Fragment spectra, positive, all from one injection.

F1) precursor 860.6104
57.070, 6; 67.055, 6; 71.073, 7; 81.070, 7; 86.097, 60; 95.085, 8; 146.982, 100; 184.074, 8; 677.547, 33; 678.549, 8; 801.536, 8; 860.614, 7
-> Ion formula probably C48H88NNaO8P+. Eluted at 10.2 min.
Fragment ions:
- 57.070 C4H9+
- 67.055 C5H7+
- 81.070 C6H9+
- 86.097 C5H12N+
- 95.085 C7H11+
- 146.982 C2H5NaO4P+
- 801.536 C45H79NaO8P+ (C3H9N lost)
- 860.614 C48H88NNaO8P+ precursor

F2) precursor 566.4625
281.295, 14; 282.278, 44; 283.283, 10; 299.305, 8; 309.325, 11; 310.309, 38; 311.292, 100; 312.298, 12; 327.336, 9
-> Ion formula probably C30H64NO8+. Eluted at 10.0 min.
Fragment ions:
- 282.278 C18H36NO+
- 310.309 C20H40NO+
- 311.292 C20H39O2+

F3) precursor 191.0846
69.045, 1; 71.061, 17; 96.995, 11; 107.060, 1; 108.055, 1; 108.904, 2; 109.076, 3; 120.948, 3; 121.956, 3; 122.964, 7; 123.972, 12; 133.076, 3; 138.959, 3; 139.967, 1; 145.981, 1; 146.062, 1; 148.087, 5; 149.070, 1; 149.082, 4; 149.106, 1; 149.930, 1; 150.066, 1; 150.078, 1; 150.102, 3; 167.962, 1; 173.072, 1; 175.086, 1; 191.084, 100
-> No formula scored well. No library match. Eluted at 10.2 min.

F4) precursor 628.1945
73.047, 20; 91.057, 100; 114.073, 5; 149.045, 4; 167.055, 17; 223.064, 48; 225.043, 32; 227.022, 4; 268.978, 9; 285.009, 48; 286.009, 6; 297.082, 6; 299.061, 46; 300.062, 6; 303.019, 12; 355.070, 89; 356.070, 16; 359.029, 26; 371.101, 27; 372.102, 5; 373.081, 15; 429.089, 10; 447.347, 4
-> Reads as siloxane background ion. Eluted at 10.1 min.

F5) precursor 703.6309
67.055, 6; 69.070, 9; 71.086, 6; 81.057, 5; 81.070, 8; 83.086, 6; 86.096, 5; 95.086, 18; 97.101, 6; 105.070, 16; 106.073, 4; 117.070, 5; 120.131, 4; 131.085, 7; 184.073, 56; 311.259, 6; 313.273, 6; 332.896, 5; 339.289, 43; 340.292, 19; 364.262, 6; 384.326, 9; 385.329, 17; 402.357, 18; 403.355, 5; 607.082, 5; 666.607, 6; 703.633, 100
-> No formula scored well. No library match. Eluted at 10.1 min.

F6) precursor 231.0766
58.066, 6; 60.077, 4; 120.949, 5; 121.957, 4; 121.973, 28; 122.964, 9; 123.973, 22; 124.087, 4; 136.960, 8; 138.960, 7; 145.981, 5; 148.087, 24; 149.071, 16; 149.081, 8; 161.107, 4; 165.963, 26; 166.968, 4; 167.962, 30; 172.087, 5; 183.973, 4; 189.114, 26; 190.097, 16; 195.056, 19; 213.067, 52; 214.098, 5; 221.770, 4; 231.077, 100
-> Mass differences fit H2O to 213.067, 2 H2O to 195.056. No formula scored well. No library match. Eluted at 10.2 min.

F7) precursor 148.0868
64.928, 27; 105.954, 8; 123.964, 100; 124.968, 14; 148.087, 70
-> Ion formula probably C8H10N3+. This spectrum alone may not be enough to confirm it. Some main peaks are unassigned, so the spectrum may be mixed. Eluted at 10.1 min.

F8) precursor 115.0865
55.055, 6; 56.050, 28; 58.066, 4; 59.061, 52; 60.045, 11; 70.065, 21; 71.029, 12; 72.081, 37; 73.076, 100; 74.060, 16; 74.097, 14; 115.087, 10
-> C5H11N2O+; most likely C5H10N2O as [M+H]+. No structure assigned. Eluted at 10.2 min.
Fragment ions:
- 55.055 C4H7+ (CH4N2O lost)
- 56.050 C3H6N+ (C2H5NO lost)
- 58.066 C3H8N+ (C2H3NO lost)
- 59.061 C2H7N2+ (C3H4O lost)
- 60.045 C2H6NO+ (C3H5N lost)
- 70.065 C4H8N+ (CH3NO lost)
- 72.081 C4H10N+ (HNCO lost)
- 73.076 C3H9N2+ (C2H2O lost)
- 74.060 C3H8NO+ (C2H3N lost)
- 115.087 C5H11N2O+ precursor
Ranked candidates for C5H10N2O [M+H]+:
- N-(1-aminopropylidene)acetamide, CCC(N)=NC(C)=O 12%
- N-ethanimidoyl-N-methylacetamide, CC(=N)N(C)C(C)=O 5%
- none of these 83%

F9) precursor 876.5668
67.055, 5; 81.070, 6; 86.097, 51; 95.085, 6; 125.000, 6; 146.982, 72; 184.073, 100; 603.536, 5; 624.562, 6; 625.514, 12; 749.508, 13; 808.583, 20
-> No formula scored well. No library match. Eluted at 10.1 min.

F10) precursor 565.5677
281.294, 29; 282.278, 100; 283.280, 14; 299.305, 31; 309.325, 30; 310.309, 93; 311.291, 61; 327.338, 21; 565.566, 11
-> [M+H]+ of C36H72N2O2; probably N-[2-(hexadecanoylamino)ethyl]octadecanamide, CCCCCCCCCCCCCCCCCC(=O)NCCNC(=O)CCCCCCCCCCCCCCC or a near isomer. Likely class: Fatty Acyls. Eluted at 10.1 min.
Fragment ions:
- 281.294 C18H37N2+
- 282.278 C18H36NO+
- 299.305 C18H39N2O+
- 309.325 C20H41N2+
- 310.309 C20H40NO+
- 327.338 C20H43N2O+
- 565.566 C36H73N2O2+ precursor
Ranked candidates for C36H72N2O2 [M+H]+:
- N-[2-(hexadecanoylamino)ethyl]octadecanamide, CCCCCCCCCCCCCCCCCC(=O)NCCNC(=O)CCCCCCCCCCCCCCC 77%
- none of these 23%

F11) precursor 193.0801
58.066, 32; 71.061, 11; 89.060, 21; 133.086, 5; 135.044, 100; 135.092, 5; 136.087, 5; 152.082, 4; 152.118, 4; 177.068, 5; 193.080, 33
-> No formula scored well. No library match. Eluted at 10.1 min.

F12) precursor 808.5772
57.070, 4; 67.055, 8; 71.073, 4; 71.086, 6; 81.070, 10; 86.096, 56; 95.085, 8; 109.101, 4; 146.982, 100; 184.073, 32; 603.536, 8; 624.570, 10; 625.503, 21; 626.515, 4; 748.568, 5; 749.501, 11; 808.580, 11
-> C44H84NNaO8P+; most likely C44H84NO8P as [M+Na]+. No structure assigned. Likely class: Glycerophospholipids. Eluted at 10.2 min.
Fragment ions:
- 57.070 C4H9+
- 67.055 C5H7+
- 71.086 C5H11+
- 81.070 C6H9+
- 86.096 C5H12N+
- 95.085 C7H11+
- 109.101 C8H13+
- 146.982 C2H5NaO4P+
- 603.536 C39H71O4+
- 808.580 C44H84NNaO8P+ precursor

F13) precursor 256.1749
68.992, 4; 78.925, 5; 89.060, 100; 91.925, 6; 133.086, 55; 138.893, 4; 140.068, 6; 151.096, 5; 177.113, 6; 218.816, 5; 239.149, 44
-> [M+NH4]+ of C10H22O6; probably pentaethylene glycol, OCCOCCOCCOCCOCCO or a near isomer. Likely class: Organooxygen compounds. Eluted at 10.1 min.
Fragment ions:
- 89.060 C4H9O2+ (C6H17NO4 lost)
- 133.086 C6H13O3+ (C4H13NO3 lost)
- 151.096 C6H15O4+ (C4H11NO2 lost)
- 177.113 C8H17O4+ (C2H9NO2 lost)
- 239.149 C10H23O6+ (NH3 lost)
Ranked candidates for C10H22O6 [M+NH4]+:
- pentaethylene glycol, OCCOCCOCCOCCOCCO 45%
- none of these 55%

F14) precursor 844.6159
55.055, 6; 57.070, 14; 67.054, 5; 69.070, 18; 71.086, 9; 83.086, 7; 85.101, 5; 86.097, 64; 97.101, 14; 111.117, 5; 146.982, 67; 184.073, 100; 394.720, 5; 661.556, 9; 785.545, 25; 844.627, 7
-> Mass differences fit C3H9N to 785.545. No formula scored well. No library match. Eluted at 10.1 min.

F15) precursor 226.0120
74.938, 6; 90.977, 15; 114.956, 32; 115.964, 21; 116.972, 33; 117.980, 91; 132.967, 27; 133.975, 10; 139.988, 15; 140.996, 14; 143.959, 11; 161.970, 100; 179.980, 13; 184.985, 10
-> Reads as inorganic or metal-containing ion. Eluted at 10.1 min.

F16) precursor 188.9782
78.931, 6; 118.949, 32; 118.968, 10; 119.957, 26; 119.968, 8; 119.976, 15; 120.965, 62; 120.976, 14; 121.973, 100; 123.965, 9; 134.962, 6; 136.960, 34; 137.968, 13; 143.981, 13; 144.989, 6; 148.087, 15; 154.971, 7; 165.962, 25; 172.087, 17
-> Reads as inorganic or metal-containing ion. Eluted at 10.2 min.

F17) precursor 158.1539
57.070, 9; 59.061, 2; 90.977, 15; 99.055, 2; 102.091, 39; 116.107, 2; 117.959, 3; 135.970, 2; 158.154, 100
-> C9H20NO+; most likely C9H19NO as [M+H]+. No structure assigned. A better scan would help confirm this. Eluted at 10.1 min.
Fragment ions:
- 57.070 C4H9+ (C5H11NO lost)
- 102.091 C5H12NO+ (C4H8 lost)
- 116.107 C6H14NO+ (C3H6 lost)
- 158.154 C9H20NO+ precursor
Ranked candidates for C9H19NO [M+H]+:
- 3-methyl-N-(2-methylpropyl)butanamide, CC(C)CNC(=O)CC(C)C 4%
- N,N-dibutylformamide, CCCCN(C=O)CCCC 4%
- N-(2-methylpropyl)pentanamide, CCCCC(=O)NCC(C)C 4%
- none of these 88%

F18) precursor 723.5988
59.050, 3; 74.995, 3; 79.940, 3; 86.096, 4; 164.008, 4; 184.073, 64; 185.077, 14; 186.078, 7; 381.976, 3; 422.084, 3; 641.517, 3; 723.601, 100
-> No formula scored well. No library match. Eluted at 10.0 min.

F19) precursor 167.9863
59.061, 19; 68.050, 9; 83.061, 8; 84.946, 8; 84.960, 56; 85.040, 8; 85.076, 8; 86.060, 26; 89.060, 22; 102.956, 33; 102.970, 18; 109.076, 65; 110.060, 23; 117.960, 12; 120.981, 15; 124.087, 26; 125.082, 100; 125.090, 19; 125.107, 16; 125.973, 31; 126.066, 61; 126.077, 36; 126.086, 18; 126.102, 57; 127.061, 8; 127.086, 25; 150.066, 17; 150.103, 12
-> No formula scored well. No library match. Eluted at 10.1 min.

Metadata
Acquired on: Q Exactive
Run type: blank
Method: Luna 1.6 um C18 PS
Study: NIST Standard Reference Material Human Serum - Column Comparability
